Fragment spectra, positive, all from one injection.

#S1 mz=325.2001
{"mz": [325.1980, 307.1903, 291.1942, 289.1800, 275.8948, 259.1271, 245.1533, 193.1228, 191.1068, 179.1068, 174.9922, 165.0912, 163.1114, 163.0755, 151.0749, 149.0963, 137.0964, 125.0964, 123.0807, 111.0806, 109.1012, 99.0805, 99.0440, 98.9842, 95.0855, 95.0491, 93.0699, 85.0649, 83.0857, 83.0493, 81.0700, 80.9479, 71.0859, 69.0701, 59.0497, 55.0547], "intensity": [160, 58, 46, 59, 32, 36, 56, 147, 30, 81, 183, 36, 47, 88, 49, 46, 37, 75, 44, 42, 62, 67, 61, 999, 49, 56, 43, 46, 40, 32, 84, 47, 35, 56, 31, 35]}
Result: Tentative composition C18H29O5+. The call may need more than this one scan. Much of the strong signal is not assigned to this ion. Retention time: 276 s.

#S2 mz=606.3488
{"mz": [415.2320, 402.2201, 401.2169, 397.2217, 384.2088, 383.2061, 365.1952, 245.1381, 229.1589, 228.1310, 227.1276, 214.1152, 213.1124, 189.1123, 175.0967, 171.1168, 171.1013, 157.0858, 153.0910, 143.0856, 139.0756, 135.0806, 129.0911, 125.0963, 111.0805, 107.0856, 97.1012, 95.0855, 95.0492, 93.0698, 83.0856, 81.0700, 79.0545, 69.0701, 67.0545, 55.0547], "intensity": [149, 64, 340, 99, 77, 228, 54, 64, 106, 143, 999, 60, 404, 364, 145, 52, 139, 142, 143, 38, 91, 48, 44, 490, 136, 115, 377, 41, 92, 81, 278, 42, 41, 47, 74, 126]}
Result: Tentative composition C29H52NO12+. Retention time: 278 s.
Annotated peaks: 415.2320 C21H35O8+ | 401.2169 C20H33O8+ | 397.2217 C21H33O7+ | 383.2061 C20H31O7+ | 245.1381 C12H21O5+ | 229.1589 C16H21O+ | 227.1276 C12H19O4+ | 213.1124 C11H17O4+ | 189.1123 C9H17O4+ | 175.0967 C8H15O4+ | 171.1168 C13H15+ | 171.1013 C9H15O3+ | 157.0858 C8H13O3+ | 153.0910 C9H13O2+ | 139.0756 C8H11O2+ | 135.0806 C9H11O+ | 129.0911 C7H13O2+ | 125.0963 C8H13O+ | 111.0805 C7H11O+ | 107.0856 C8H11+ | 97.1012 C7H13+ | 95.0855 C7H11+ | 95.0492 C6H7O+ | 93.0698 C7H9+ | 83.0856 C6H11+ | 81.0700 C6H9+ | 79.0545 C6H7+ | 69.0701 C5H9+ | 67.0545 C5H7+ | 55.0547 C4H7+

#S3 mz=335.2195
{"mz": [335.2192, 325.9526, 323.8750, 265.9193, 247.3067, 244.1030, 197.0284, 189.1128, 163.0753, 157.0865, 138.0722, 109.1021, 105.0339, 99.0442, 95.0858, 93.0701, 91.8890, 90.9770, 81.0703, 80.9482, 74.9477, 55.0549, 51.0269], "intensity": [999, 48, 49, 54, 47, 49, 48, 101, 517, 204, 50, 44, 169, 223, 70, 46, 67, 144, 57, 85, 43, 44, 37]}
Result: Tentative composition C18H32NaO4+. Another ion of the same compound would help confirm this. Retention time: 279 s.
Annotated peaks: 335.2192 C18H32NaO4+ precursor | 189.1128 C9H17O4+ | 163.0753 C10H11O2+ | 157.0865 C8H13O3+ | 109.1021 C8H13+ | 105.0339 C7H5O+ | 99.0442 C5H7O2+ | 95.0858 C7H11+ | 93.0701 C7H9+ | 81.0703 C6H9+ | 55.0549 C4H7+

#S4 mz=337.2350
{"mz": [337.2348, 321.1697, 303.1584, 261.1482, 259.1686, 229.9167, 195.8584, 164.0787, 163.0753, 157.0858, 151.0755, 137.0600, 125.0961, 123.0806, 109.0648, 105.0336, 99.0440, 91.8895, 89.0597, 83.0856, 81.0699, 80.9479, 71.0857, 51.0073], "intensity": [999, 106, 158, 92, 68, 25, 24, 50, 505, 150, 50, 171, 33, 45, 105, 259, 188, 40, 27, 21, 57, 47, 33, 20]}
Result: Composition C18H34NaO4+; not identified further. Another ion of the same compound would help confirm this. Retention time: 280 s.

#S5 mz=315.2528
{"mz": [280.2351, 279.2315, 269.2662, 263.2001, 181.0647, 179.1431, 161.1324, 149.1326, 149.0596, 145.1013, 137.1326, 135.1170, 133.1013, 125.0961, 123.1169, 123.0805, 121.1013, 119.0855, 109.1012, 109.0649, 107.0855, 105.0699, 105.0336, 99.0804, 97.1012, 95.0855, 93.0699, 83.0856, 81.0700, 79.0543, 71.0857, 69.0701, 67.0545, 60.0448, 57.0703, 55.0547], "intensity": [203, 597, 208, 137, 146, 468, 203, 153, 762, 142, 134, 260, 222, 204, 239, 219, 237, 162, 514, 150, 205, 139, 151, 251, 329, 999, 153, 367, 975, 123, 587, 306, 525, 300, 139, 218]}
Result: C18H35O4+; most likely C18H34O4 as [M+H]+. No structure assigned. Class: Fatty Acyls. This scan alone may not settle the call. Retention time: 280 s.
Annotated peaks: 279.2315 C18H31O2+ loss of 2 H2O | 263.2001 C17H27O2+ loss of CH8O2 | 161.1324 C12H17+ | 149.1326 C11H17+ | 145.1013 C11H13+ | 137.1326 C10H17+ | 135.1170 C10H15+ | 133.1013 C10H13+ | 125.0961 C8H13O+ | 123.1169 C9H15+ | 123.0805 C8H11O+ | 121.1013 C9H13+ | 119.0855 C9H11+ | 109.1012 C8H13+ | 109.0649 C7H9O+ | 107.0855 C8H11+ | 105.0699 C8H9+ | 105.0336 C7H5O+ | 99.0804 C6H11O+ | 97.1012 C7H13+ | 95.0855 C7H11+ | 93.0699 C7H9+ | 83.0856 C6H11+ | 81.0700 C6H9+ | 79.0543 C6H7+ | 71.0857 C5H11+ | 69.0701 C5H9+ | 67.0545 C5H7+ | 57.0703 C4H9+ | 55.0547 C4H7+

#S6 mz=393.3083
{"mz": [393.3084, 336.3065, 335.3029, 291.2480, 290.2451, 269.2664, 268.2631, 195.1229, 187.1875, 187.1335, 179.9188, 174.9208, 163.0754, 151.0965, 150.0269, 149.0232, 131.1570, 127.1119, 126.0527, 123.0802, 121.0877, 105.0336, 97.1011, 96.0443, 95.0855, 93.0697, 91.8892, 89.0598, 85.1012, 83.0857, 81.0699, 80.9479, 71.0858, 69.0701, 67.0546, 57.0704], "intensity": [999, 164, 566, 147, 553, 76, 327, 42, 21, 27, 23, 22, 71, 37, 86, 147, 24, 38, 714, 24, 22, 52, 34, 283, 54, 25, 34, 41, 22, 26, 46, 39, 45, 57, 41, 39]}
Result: [M+Na]+ of C21H42N2O3; a weak lead is Myristamidopropyl betaine, CCCCCCCCCCCCCC(=O)NCCC[N+](C)(C)CC(=O)[O-] or something close to it. Class: Carboxylic acids and derivatives. Retention time: 283 s.
Ranked candidates for C21H42N2O3 [M+Na]+: 68% Myristamidopropyl betaine, CCCCCCCCCCCCCC(=O)NCCC[N+](C)(C)CC(=O)[O-] | 32% other
Annotated peaks: 393.3084 C21H42N2NaO3+ precursor | 335.3029 C19H40N2NaO+ loss of C2H2O2 | 290.2451 C17H33NNaO+ | 268.2631 C17H34NO+ | 163.0754 C10H11O2+ | 127.1119 C8H15O+ | 126.0527 C4H9NNaO2+ | 105.0336 C7H5O+ | 97.1011 C7H13+ | 96.0443 C5H6NO+ | 95.0855 C7H11+ | 81.0699 C6H9+ | 71.0858 C5H11+ | 69.0701 C5H9+ | 67.0546 C5H7+ | 57.0704 C4H9+

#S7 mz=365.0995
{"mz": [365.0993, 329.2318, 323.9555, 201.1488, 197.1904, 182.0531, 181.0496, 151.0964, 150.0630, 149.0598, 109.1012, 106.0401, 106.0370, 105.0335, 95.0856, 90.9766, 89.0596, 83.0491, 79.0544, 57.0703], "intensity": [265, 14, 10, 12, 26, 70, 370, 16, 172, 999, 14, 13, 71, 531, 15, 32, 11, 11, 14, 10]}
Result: Tentative composition C19H18NaO6+. Retention time: 284 s.
Ranked candidates for C19H18O6 [M+Na]+: 17% 2-[2-(2-oxo-2-phenylacetyl)oxyethoxy]ethyl benzoate, O=C(OCCOCCOC(=O)c1ccccc1)C(=O)c1ccccc1 | 83% other
Annotated peaks: 365.0993 C19H18NaO6+ precursor | 181.0496 C9H9O4+ | 149.0598 C9H9O2+ | 105.0335 C7H5O+

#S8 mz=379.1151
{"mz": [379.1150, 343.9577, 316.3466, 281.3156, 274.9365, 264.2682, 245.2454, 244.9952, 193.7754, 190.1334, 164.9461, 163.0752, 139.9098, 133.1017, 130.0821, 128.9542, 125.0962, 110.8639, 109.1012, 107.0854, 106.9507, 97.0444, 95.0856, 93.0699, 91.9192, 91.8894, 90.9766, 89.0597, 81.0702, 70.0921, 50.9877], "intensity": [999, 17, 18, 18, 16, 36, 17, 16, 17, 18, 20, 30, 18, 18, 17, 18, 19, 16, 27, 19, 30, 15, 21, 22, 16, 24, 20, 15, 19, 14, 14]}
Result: Tentative composition C20H20NaO6+. Retention time: 285 s.

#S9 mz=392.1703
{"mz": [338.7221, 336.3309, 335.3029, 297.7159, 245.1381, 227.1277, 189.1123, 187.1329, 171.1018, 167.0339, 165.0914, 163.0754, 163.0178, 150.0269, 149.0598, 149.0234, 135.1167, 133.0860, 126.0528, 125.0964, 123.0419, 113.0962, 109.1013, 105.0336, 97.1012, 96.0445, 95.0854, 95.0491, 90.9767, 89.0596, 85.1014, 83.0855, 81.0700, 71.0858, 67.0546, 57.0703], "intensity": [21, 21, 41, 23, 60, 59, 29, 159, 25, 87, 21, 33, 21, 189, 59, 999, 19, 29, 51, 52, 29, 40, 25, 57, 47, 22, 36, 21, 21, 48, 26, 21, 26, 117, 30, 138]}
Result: C20H26NO7+; most likely C20H22O7 as [M+NH4]+. No structure assigned. Retention time: 285 s.
Annotated peaks: 245.1381 C12H21O5+ | 227.1277 C12H19O4+ | 187.1329 C10H19O3+ | 167.0339 C8H7O4+ | 149.0598 C9H9O2+ | 149.0234 C8H5O3+ | 125.0964 C8H13O+ | 105.0336 C7H5O+ | 97.1012 C7H13+ | 89.0596 C4H9O2+ | 71.0858 C5H11+ | 57.0703 C4H9+

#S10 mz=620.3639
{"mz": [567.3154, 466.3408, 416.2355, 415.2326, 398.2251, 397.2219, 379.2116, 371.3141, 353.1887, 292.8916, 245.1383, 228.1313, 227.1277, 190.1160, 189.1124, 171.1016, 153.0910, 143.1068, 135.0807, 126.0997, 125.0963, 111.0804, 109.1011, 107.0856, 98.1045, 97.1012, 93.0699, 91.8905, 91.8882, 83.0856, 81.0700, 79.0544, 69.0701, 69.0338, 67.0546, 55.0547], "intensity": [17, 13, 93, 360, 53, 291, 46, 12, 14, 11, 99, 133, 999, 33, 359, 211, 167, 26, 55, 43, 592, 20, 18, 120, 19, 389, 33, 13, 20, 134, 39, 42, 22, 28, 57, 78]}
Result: Tentative composition C30H54NO12+. Retention time: 286 s.
Annotated peaks: 415.2326 C21H35O8+ | 397.2219 C21H33O7+ | 245.1383 C12H21O5+ | 227.1277 C12H19O4+ | 189.1124 C9H17O4+ | 171.1016 C9H15O3+ | 153.0910 C9H13O2+ | 135.0807 C9H11O+ | 125.0963 C8H13O+ | 107.0856 C8H11+ | 97.1012 C7H13+ | 83.0856 C6H11+ | 79.0544 C6H7+ | 67.0546 C5H7+ | 55.0547 C4H7+

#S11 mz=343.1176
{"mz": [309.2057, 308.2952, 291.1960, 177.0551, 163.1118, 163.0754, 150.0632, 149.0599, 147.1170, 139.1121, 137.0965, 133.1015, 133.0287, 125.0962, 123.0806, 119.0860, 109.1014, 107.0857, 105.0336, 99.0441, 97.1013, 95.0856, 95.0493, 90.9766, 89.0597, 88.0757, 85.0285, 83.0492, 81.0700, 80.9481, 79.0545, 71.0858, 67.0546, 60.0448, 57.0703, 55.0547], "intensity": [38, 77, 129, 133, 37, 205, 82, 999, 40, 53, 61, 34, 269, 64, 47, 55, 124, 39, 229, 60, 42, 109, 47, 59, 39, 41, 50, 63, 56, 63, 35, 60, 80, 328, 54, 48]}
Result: C19H19O6+; most likely C19H18O6 as [M+H]+. No structure assigned. Retention time: 289 s.
Ranked candidates for C19H18O6 [M+H]+: 25% 2-[2-(2-oxo-2-phenylacetyl)oxyethoxy]ethyl benzoate, O=C(OCCOCCOC(=O)c1ccccc1)C(=O)c1ccccc1 | 4% [3-(2-benzoyloxyethoxy)-3-oxopropyl] benzoate, O=C(CCOC(=O)c1ccccc1)OCCOC(=O)c1ccccc1 | 71% other
Annotated peaks: 177.0551 C10H9O3+ | 163.0754 C10H11O2+ | 149.0599 C9H9O2+ | 147.1170 C11H15+ | 137.0965 C9H13O+ | 133.0287 C8H5O2+ | 125.0962 C8H13O+ | 123.0806 C8H11O+ | 119.0860 C9H11+ | 109.1014 C8H13+ | 105.0336 C7H5O+ | 99.0441 C5H7O2+ | 97.1013 C7H13+ | 95.0856 C7H11+ | 95.0493 C6H7O+ | 85.0285 C4H5O2+ | 83.0492 C5H7O+ | 81.0700 C6H9+ | 71.0858 C5H11+ | 67.0546 C5H7+ | 57.0703 C4H9+ | 55.0547 C4H7+

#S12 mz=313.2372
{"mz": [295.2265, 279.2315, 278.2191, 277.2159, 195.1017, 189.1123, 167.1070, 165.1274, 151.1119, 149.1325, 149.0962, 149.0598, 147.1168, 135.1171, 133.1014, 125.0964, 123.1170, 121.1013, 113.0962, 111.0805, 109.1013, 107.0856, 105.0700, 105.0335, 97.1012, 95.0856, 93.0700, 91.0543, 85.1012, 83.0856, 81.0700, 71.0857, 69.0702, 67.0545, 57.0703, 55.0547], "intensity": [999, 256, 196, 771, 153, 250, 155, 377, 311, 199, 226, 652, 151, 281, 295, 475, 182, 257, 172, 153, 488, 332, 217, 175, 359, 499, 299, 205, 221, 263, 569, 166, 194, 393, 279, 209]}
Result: Likely the lipid FA 18:2;O2 (C18H32O4, [M+H]+). Retention time: 290 s.
Annotated peaks: 295.2265 C18H31O3+ loss of H2O | 277.2159 C18H29O2+ loss of 2 H2O | 189.1123 C9H17O4+ | 167.1070 C10H15O2+ | 165.1274 C11H17O+ | 151.1119 C10H15O+ | 149.1325 C11H17+ | 149.0962 C10H13O+ | 149.0598 C9H9O2+ | 147.1168 C11H15+ | 135.1171 C10H15+ | 133.1014 C10H13+ | 125.0964 C8H13O+ | 123.1170 C9H15+ | 121.1013 C9H13+ | 113.0962 C7H13O+ | 111.0805 C7H11O+ | 109.1013 C8H13+ | 107.0856 C8H11+ | 105.0700 C8H9+ | 105.0335 C7H5O+ | 97.1012 C7H13+ | 95.0856 C7H11+ | 93.0700 C7H9+ | 91.0543 C7H7+ | 85.1012 C6H13+ | 83.0856 C6H11+ | 81.0700 C6H9+ | 71.0857 C5H11+ | 69.0702 C5H9+ | 67.0545 C5H7+ | 57.0703 C4H9+ | 55.0547 C4H7+

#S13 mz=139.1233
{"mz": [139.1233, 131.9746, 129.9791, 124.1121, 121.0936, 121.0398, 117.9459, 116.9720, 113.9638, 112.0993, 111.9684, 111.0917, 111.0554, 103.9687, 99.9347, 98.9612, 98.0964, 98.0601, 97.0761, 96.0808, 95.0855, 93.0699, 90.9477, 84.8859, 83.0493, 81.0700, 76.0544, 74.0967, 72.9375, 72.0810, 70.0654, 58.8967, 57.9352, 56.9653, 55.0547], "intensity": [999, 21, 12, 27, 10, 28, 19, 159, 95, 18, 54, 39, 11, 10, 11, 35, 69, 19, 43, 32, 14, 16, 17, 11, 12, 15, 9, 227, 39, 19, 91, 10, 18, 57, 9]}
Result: Tentative composition C8H15N2+. The call may need more than this one scan. Retention time: 291 s.
Annotated peaks: 139.1233 C8H15N2+ precursor | 111.0917 C6H11N2+ loss of C2H4 | 98.0964 C6H12N+ loss of C2H3N | 97.0761 C5H9N2+ loss of C3H6 | 96.0808 C6H10N+ loss of C2H5N | 95.0855 C7H11+ loss of CH4N2 | 93.0699 C7H9+ loss of CH6N2 | 81.0700 C6H9+ loss of C2H6N2 | 74.0967 C4H12N+ loss of C4H3N | 72.0810 C4H10N+ loss of C4H5N | 70.0654 C4H8N+ loss of C4H7N | 55.0547 C4H7+ loss of C4H8N2

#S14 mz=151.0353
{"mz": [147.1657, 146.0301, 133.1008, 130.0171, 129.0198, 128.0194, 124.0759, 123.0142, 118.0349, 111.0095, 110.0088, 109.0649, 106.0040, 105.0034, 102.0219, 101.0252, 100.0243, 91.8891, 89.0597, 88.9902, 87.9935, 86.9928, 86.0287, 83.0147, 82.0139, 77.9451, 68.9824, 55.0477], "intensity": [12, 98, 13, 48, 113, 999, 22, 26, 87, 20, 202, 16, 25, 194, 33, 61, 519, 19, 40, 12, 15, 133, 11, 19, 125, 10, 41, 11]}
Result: Likely magnesium adduct ion: MgC5H7N2O2+. Retention time: 292 s.

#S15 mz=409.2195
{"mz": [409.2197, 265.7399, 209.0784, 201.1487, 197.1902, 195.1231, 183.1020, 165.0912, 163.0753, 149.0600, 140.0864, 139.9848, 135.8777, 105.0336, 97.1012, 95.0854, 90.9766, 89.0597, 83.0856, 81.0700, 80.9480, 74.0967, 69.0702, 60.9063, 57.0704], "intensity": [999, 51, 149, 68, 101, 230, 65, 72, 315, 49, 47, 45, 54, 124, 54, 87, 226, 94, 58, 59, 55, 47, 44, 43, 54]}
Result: Low-mass fragments fit 165.0912 C10H13O2+, 97.1012 C7H13+, 95.0854 C7H11+, 89.0597 C4H9O2+, 83.0856 C6H11+, 81.0700 C6H9+, 74.0967 C4H12N+, 69.0702 C5H9+, 57.0704 C4H9+. Formula: undetermined. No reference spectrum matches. Retention time: 292 s.

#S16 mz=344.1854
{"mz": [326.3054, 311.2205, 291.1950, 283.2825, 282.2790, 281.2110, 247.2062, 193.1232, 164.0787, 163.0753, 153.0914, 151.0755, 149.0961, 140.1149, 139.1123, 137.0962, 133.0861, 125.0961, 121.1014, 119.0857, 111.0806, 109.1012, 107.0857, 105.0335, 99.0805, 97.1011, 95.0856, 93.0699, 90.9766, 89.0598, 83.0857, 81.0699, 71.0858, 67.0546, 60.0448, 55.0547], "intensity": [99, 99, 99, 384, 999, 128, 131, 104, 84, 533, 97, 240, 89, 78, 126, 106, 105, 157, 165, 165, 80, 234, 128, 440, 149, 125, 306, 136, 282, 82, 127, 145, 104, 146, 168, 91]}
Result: Tentative composition C20H26NO4+. Retention time: 295 s.
Annotated peaks: 193.1232 C12H17O2+ | 163.0753 C10H11O2+ | 153.0914 C9H13O2+ | 151.0755 C9H11O2+ | 149.0961 C10H13O+ | 139.1123 C9H15O+ | 137.0962 C9H13O+ | 125.0961 C8H13O+ | 121.1014 C9H13+ | 119.0857 C9H11+ | 111.0806 C7H11O+ | 109.1012 C8H13+ | 107.0857 C8H11+ | 105.0335 C7H5O+ | 99.0805 C6H11O+ | 97.1011 C7H13+ | 95.0856 C7H11+ | 93.0699 C7H9+ | 83.0857 C6H11+ | 81.0699 C6H9+ | 71.0858 C5H11+ | 67.0546 C5H7+ | 60.0448 C2H6NO+ | 55.0547 C4H7+

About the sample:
Organism or sample type: Homo sapiens
Acquired on: Q Exactive
Study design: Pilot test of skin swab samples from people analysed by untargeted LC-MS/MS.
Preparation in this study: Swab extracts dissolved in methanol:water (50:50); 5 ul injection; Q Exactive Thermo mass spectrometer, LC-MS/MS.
Method: Q Exactive, LC-MS/MS
Material: skin swab
Extract: methanol:water (50:50)
Project: CMI Loreal pilot swab samples test
MassIVE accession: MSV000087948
